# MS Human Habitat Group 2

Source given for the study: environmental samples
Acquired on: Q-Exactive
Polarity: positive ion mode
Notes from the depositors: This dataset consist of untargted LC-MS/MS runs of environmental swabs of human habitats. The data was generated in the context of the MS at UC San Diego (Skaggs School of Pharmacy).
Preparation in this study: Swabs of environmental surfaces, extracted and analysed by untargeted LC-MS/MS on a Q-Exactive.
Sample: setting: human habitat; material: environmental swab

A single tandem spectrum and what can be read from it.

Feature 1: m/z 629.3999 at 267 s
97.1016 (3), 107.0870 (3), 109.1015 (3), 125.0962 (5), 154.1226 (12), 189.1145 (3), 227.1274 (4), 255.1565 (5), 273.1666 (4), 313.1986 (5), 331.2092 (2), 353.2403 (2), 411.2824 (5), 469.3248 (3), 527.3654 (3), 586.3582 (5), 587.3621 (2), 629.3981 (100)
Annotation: Ion formula probably C32H57N2O10+. Confidence 0.58.
Ranked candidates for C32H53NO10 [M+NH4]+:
Onnamide F methyl ester, C=C1CC(OC)(C(O)C(=O)NC(OC)C2CC(OC)C(C)(C)C(CC(O)CCCC=CC=CC(=O)OC)O2)OC(C)C1C, p=0.10
not listed, p=0.90
